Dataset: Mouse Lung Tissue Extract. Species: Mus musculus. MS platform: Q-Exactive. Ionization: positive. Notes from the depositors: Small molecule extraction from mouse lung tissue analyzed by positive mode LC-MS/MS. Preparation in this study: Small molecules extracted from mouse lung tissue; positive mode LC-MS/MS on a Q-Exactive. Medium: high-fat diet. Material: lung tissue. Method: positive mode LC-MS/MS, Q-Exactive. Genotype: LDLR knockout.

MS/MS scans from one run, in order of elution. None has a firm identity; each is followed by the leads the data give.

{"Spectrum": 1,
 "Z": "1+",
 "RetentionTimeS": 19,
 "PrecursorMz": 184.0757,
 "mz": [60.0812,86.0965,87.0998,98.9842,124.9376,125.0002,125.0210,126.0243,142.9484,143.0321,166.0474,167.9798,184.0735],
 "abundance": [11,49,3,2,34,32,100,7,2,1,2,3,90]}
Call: Low-mass fragments fit 60.0812 C3H10N+.

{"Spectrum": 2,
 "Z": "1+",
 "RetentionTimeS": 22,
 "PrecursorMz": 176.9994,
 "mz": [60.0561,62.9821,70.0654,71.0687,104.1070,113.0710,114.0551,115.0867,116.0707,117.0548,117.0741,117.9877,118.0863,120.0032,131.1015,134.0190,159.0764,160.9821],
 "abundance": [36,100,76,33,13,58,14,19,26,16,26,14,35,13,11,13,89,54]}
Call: Unknown.

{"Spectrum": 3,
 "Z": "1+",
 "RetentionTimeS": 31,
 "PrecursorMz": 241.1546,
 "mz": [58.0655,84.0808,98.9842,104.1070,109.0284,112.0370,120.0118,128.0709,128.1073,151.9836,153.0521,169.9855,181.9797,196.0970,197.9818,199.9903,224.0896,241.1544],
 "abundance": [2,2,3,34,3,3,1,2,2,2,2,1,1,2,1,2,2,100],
 "annotation": ["C3H8N+","C5H10N+","","C5H14NO+","C6H5O2+","","","C6H10NO2+","C7H14NO+","","","","","C10H14NO3+ (loss of C2H7N)","","","","C12H21N2O3+ (precursor)"]}
Call: Best ion formula, uncertain: C12H21N2O3+. This spectrum alone may not be enough to confirm it.

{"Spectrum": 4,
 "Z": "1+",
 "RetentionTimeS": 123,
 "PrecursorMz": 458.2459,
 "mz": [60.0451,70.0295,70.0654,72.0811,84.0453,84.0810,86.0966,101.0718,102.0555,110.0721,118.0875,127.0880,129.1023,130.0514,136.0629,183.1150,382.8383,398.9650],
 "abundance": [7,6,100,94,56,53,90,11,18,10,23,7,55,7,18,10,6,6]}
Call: Low-mass fragments fit 102.0555 C4H8NO2+, 101.0718 C4H9N2O+, 86.0966 C5H12N+, 84.0810 C5H10N+, 84.0453 C4H6NO+, 72.0811 C4H10N+, 70.0654 C4H8N+, 70.0295 C3H4NO+, 60.0451 C2H6NO+. Commonly read as 86.0966 (leucine or isoleucine immonium), 84.0810 (lysine or pipecolate immonium), 84.0453 (glutamate or glutamine fragment), though other structures fit.

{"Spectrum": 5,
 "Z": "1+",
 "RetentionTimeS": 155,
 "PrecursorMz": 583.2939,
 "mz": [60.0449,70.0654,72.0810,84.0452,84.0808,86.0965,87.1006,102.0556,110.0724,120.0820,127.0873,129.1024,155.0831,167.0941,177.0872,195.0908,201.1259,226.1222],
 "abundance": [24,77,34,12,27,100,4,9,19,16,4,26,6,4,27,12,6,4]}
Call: Low-mass fragments fit 102.0556 C4H8NO2+, 86.0965 C5H12N+, 84.0808 C5H10N+, 84.0452 C4H6NO+, 72.0810 C4H10N+, 70.0654 C4H8N+, 60.0449 C2H6NO+. Commonly read as 86.0965 (leucine or isoleucine immonium), 84.0808 (lysine or pipecolate immonium), 70.0654 (proline immonium), though other structures fit.

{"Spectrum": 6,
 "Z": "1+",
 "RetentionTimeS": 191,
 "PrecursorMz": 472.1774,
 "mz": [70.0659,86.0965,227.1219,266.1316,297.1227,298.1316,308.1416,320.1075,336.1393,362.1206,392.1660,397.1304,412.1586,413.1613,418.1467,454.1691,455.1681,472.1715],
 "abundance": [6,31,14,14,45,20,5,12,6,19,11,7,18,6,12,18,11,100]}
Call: Precursor loses H2O to 454.1691, 3 H2O to 418.1467, C2H4O2 to 412.1586. Low-mass fragments fit 86.0965 C5H12N+, 70.0659 C4H8N+. Commonly read as 86.0965 (leucine or isoleucine immonium), though other structures fit.

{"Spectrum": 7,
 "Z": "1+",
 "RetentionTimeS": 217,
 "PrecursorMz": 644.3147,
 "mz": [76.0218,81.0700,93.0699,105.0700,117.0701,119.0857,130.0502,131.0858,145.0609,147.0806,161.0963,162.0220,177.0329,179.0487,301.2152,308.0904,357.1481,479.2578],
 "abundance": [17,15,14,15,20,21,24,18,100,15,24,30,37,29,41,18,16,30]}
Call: Low-mass fragments fit 131.0858 C10H11+, 130.0502 C5H8NO3+, 119.0857 C9H11+, 117.0701 C9H9+, 105.0700 C8H9+, 93.0699 C7H9+, 81.0700 C6H9+.

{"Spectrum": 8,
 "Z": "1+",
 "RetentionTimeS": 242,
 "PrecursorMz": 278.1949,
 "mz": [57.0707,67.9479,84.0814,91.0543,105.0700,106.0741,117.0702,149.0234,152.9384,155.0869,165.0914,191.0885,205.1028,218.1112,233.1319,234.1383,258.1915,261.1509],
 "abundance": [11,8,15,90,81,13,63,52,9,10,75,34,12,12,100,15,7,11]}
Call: Low-mass fragments fit 117.0702 C9H9+, 105.0700 C8H9+, 91.0543 C7H7+, 84.0814 C5H10N+, 57.0707 C4H9+. Commonly read as 91.0543 (benzyl or tropylium), 84.0814 (lysine or pipecolate immonium), though other structures fit.

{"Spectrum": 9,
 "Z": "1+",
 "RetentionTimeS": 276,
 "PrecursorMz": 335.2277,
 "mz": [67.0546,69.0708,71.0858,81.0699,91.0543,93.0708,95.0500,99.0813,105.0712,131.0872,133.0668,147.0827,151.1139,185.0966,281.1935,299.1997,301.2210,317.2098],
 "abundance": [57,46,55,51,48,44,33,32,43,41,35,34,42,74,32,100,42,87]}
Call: Low-mass fragments fit 99.0813 C6H11O+, 95.0500 C6H7O+, 93.0708 C7H9+, 91.0543 C7H7+, 81.0699 C6H9+, 71.0858 C5H11+, 69.0708 C5H9+, 67.0546 C5H7+. Commonly read as 91.0543 (benzyl or tropylium), though other structures fit.

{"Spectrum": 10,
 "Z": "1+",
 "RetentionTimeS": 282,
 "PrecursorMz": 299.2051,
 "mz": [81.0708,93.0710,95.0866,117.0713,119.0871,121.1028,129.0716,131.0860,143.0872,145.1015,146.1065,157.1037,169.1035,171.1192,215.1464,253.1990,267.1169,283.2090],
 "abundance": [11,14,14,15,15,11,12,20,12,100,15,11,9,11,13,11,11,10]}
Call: Precursor loses CH2O2 to 253.1990. Low-mass fragments fit 95.0866 C7H11+, 93.0710 C7H9+, 81.0708 C6H9+.

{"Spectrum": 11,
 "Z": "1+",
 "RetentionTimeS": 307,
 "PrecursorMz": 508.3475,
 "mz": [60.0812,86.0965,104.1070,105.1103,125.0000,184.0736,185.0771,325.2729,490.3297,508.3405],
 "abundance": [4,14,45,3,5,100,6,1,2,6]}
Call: Low-mass fragments fit 104.1070 C5H14NO+, 86.0965 C5H12N+. Commonly read as 104.1070 (choline), though other structures fit.

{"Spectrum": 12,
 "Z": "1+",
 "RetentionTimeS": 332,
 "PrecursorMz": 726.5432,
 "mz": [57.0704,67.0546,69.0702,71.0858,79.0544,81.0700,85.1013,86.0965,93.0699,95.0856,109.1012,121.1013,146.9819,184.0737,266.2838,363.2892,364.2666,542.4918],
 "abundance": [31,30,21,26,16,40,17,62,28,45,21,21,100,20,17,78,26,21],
 "annotation": ["C4H9+","C5H7+","C5H9+","C5H11+","C6H7+","C6H9+","C6H13+","C5H12N+","C7H9+","C7H11+","C8H13+","C9H13+","","C5H15NO4P+","C18H36N+","C23H39O3+","","C36H64NO2+"]}
Call: Best ion formula, uncertain: C41H77NO7P+. This spectrum alone may not be enough to confirm it.

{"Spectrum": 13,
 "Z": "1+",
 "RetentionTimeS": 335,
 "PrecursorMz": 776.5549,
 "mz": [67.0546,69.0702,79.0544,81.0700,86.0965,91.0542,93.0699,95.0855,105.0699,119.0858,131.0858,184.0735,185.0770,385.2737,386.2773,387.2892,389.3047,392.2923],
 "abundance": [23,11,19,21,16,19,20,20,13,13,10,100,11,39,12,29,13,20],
 "annotation": ["C5H7+","C5H9+","C6H7+","C6H9+","C5H12N+","C7H7+","C7H9+","C7H11+","C8H9+","C9H11+","C10H11+","C5H15NO4P+","","","","C25H39O3+","C25H41O3+","C20H43NO4P+"]}
Call: Best ion formula, uncertain: C45H79NO7P+. Class: Glycerophospholipids.

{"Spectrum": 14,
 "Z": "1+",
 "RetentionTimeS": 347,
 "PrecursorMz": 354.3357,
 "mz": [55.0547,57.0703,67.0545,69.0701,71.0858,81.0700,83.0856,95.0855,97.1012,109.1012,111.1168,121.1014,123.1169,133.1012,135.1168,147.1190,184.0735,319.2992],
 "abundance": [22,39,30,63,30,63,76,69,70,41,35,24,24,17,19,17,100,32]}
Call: Precursor loses H2O + NH3 to 319.2992. Low-mass fragments fit 135.1168 C10H15+, 133.1012 C10H13+, 123.1169 C9H15+, 121.1014 C9H13+, 111.1168 C8H15+, 109.1012 C8H13+, 97.1012 C7H13+, 95.0855 C7H11+, 83.0856 C6H11+, 81.0700 C6H9+, 71.0858 C5H11+, 69.0701 C5H9+, 67.0545 C5H7+, 57.0703 C4H9+, 55.0547 C4H7+.

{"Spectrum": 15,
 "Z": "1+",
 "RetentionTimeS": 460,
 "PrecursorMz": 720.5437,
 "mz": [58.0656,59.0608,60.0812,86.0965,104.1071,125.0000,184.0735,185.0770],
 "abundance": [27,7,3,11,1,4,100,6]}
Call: Low-mass fragments fit 86.0965 C5H12N+, 59.0608 C2H7N2+, 58.0656 C3H8N+.

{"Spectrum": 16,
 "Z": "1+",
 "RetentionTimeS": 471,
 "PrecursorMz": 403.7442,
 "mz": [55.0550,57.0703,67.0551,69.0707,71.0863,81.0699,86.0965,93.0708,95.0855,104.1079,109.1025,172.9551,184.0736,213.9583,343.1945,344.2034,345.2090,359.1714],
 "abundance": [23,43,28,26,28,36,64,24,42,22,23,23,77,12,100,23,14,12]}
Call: Low-mass fragments fit 104.1079 C5H14NO+, 95.0855 C7H11+, 93.0708 C7H9+, 86.0965 C5H12N+, 81.0699 C6H9+, 71.0863 C5H11+, 69.0707 C5H9+, 67.0551 C5H7+, 57.0703 C4H9+, 55.0550 C4H7+. Commonly read as 104.1079 (choline), though other structures fit.

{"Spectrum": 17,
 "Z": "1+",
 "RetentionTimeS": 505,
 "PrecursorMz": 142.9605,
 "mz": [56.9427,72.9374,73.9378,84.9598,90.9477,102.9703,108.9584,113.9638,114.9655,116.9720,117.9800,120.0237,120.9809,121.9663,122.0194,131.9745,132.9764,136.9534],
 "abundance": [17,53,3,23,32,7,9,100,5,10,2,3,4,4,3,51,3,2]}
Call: Reads as inorganic or metal-containing ion.

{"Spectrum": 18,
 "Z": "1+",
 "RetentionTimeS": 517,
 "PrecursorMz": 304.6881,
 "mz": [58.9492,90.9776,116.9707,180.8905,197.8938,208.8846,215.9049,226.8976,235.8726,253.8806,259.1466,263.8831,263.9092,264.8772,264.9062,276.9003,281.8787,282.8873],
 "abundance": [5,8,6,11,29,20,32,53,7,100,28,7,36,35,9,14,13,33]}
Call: Reads as inorganic or metal-containing ion.

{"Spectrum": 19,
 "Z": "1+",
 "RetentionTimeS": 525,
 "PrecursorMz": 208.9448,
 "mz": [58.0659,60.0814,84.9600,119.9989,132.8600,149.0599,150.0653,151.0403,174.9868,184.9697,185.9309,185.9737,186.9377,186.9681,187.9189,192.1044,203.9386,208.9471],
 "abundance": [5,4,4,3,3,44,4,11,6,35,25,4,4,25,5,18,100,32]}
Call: Reads as inorganic or metal-containing ion.
